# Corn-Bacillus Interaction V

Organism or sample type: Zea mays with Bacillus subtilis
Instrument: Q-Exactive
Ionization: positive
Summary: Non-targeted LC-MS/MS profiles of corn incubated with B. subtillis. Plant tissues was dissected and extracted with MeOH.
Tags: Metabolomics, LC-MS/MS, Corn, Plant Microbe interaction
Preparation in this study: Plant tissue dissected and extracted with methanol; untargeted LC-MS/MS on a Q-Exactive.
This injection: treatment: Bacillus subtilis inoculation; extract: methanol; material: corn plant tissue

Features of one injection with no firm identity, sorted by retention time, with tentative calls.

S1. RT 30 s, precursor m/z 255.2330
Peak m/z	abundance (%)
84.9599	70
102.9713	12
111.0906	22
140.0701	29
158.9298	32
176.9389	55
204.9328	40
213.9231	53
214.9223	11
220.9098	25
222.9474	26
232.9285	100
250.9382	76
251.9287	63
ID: Best ion formula, uncertain: C16H31O2+. Some main peaks are unassigned, so the spectrum may be mixed.

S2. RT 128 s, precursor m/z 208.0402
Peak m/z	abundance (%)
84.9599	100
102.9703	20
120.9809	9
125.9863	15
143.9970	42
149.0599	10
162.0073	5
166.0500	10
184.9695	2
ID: Likely calcium adduct ion: CaC7H10N3O2+.

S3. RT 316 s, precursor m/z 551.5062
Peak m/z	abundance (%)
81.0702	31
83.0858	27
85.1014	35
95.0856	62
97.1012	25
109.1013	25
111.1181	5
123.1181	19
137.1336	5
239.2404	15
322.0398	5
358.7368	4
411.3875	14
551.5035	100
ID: Best ion formula, uncertain: C35H67O4+.
Annotated peaks: m/z 81.0702 C6H9+; m/z 83.0858 C6H11+; m/z 85.1014 C6H13+; m/z 95.0856 C7H11+; m/z 97.1012 C7H13+; m/z 109.1013 C8H13+; m/z 551.5035 C35H67O4+ precursor

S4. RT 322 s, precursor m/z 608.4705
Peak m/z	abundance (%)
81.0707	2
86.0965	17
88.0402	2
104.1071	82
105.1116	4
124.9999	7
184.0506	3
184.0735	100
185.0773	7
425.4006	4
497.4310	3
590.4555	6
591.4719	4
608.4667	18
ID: A weak lead: LPC 24:0, C32H66NO7P, [M+H]+.
Annotated peaks: m/z 86.0965 C5H12N+; m/z 104.1071 C5H14NO+; m/z 124.9999 C2H6O4P+; m/z 184.0735 C5H15NO4P+; m/z 425.4006 C27H53O3+; m/z 590.4555 C32H65NO6P+ loss of H2O; m/z 608.4667 C32H67NO7P+ precursor

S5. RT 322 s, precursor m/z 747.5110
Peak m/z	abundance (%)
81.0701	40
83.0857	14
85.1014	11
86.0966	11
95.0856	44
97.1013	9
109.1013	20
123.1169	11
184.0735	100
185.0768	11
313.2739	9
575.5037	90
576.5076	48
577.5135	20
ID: Low-mass fragments fit 123.1169 C9H15+, 109.1013 C8H13+, 97.1013 C7H13+, 95.0856 C7H11+, 86.0966 C5H12N+, 85.1014 C6H13+, 83.0857 C6H11+, 81.0701 C6H9+. No formula scored well. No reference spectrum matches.

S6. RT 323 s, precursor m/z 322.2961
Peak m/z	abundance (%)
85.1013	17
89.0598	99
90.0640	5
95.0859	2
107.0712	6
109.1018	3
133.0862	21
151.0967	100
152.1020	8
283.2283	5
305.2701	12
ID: Tentatively 2-[2-(2-undecoxyethoxy)ethoxy]ethanol, CCCCCCCCCCCOCCOCCOCCO or a related isomer (C17H36O4, [M+NH4]+). Class: Organooxygen compounds.
Annotated peaks: m/z 85.1013 C6H13+; m/z 107.0712 C4H11O3+; m/z 151.0967 C6H15O4+; m/z 305.2701 C17H37O4+ loss of NH3
Possible structures for C17H36O4 [M+NH4]+ (probability): 2-[2-(2-undecoxyethoxy)ethoxy]ethanol, CCCCCCCCCCCOCCOCCOCCO: 69%; 2-[2-[2-(9-methyldecoxy)ethoxy]ethoxy]ethanol, CC(C)CCCCCCCCOCCOCCOCCO: 7%; something else: 24%

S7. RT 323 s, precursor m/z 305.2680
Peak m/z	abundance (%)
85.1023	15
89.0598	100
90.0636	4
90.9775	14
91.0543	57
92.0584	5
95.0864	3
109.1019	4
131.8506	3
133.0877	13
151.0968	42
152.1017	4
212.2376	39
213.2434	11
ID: Tentatively 2-[2-(2-undecoxyethoxy)ethoxy]ethanol, CCCCCCCCCCCOCCOCCOCCO or a related isomer (C17H36O4, [M+H]+). Class: Organooxygen compounds.
Annotated peaks: m/z 91.0543 C7H7+; m/z 151.0968 C6H15O4+
Possible structures for C17H36O4 [M+H]+ (probability): 2-[2-(2-undecoxyethoxy)ethoxy]ethanol, CCCCCCCCCCCOCCOCCOCCO: 61%; something else: 39%

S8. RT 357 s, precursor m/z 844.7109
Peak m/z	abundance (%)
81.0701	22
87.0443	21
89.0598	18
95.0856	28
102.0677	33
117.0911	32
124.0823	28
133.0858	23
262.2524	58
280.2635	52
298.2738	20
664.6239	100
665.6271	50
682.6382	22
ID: Low-mass fragments fit 95.0856 C7H11+, 89.0598 C4H9O2+, 87.0443 C4H7O2+, 81.0701 C6H9+. Possible markers: 89.0598 (polyethylene glycol unit). No formula scored well. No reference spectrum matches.

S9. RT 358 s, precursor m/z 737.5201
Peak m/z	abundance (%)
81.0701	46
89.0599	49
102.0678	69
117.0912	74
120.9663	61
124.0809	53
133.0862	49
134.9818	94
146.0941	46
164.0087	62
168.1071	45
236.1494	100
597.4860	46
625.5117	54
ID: Low-mass fragments fit 133.0862 C6H13O3+, 89.0599 C4H9O2+, 81.0701 C6H9+. Possible markers: 133.0862 (polyethylene glycol unit), 89.0599 (polyethylene glycol unit). No formula scored well. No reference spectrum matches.

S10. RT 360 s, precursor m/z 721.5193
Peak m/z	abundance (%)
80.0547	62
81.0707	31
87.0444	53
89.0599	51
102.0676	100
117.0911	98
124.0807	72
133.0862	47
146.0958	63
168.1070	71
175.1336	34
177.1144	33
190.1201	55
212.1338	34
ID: Low-mass fragments fit 146.0958 C10H12N+, 133.0862 C6H13O3+, 89.0599 C4H9O2+, 87.0444 C4H7O2+, 81.0707 C6H9+. Possible markers: 133.0862 (polyethylene glycol unit), 89.0599 (polyethylene glycol unit). No formula scored well. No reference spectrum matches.

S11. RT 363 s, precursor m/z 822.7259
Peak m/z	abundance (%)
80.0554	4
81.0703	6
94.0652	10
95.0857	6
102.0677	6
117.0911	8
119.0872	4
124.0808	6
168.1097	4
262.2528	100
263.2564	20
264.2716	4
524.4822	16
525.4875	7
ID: Low-mass fragments fit 95.0857 C7H11+, 94.0652 C6H8N+, 81.0703 C6H9+. No formula scored well. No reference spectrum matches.

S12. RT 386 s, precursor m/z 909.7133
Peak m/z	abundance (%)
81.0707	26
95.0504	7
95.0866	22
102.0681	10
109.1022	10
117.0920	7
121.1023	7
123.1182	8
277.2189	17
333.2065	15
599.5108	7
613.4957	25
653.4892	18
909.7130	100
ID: Low-mass fragments fit 117.0920 C6H13O2+, 109.1022 C8H13+, 81.0707 C6H9+. No formula scored well. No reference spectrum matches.

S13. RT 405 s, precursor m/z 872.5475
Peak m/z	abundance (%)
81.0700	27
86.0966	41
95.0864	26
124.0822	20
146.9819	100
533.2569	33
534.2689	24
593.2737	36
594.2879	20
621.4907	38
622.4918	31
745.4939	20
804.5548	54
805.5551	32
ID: Low-mass fragments fit 95.0864 C7H11+, 86.0966 C5H12N+, 81.0700 C6H9+. No formula scored well. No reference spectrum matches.

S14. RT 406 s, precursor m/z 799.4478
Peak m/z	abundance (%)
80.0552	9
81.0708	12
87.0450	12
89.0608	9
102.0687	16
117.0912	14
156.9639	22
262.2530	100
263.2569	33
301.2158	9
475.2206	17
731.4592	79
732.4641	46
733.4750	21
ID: Low-mass fragments fit 87.0450 C4H7O2+, 81.0708 C6H9+. No formula scored well. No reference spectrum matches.

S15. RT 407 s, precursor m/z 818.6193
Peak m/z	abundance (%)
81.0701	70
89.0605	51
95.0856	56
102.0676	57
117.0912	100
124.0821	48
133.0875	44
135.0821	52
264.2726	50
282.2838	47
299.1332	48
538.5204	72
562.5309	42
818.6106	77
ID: Low-mass fragments fit 117.0912 C6H13O2+, 95.0856 C7H11+, 89.0605 C4H9O2+, 81.0701 C6H9+. Possible markers: 89.0605 (polyethylene glycol unit). No formula scored well. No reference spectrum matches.

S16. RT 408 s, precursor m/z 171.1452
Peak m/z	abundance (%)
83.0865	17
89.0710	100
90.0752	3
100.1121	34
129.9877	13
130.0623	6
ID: No formula scored well. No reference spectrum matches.

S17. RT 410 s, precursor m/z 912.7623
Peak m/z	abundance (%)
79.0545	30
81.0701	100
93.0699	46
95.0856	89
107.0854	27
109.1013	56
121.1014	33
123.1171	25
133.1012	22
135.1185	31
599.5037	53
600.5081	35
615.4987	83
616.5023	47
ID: Best ion formula, uncertain: C57H102NO7+.
Annotated peaks: m/z 79.0545 C6H7+; m/z 81.0701 C6H9+; m/z 93.0699 C7H9+; m/z 95.0856 C7H11+; m/z 107.0854 C8H11+; m/z 109.1013 C8H13+; m/z 121.1014 C9H13+; m/z 123.1171 C9H15+; m/z 133.1012 C10H13+; m/z 599.5037 C39H67O4+; m/z 600.5081 C39H68O4+•; m/z 615.4987 C39H67O5+

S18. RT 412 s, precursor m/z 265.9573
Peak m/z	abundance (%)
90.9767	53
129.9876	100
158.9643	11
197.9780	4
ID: Reads as inorganic or metal-containing ion.

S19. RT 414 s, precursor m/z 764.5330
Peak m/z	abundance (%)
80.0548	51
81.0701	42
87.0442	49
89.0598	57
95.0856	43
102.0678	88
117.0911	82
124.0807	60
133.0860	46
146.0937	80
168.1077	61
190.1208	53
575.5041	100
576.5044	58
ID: Low-mass fragments fit 95.0856 C7H11+, 89.0598 C4H9O2+, 87.0442 C4H7O2+, 81.0701 C6H9+. Possible markers: 89.0598 (polyethylene glycol unit). No formula scored well. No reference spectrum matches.

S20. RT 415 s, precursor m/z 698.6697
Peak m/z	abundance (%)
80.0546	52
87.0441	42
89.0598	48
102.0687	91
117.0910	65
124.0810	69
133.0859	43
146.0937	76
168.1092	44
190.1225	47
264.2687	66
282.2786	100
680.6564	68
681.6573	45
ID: A weak lead: Cer 43:0;O4, C43H87NO5, [M+H]+. A better scan would help confirm this.
Annotated peaks: m/z 87.0441 C4H7O2+; m/z 117.0910 C6H13O2+; m/z 190.1225 C12H16NO+; m/z 264.2687 C18H34N+; m/z 282.2786 C18H36NO+; m/z 680.6564 C43H86NO4+ loss of H2O

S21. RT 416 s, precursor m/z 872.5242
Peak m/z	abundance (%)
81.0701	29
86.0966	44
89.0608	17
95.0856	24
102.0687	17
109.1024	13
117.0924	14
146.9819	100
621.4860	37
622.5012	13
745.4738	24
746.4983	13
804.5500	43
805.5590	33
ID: Best ion formula, uncertain: C54H70N3O7+. Another ion of the same compound would help confirm this.

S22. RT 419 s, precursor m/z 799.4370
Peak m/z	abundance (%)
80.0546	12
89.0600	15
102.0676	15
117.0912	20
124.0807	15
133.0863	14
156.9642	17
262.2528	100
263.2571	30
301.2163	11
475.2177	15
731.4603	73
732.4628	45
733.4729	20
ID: Low-mass fragments fit 133.0863 C6H13O3+, 117.0912 C6H13O2+, 89.0600 C4H9O2+. Possible markers: 89.0600 (polyethylene glycol unit). No formula scored well. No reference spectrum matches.
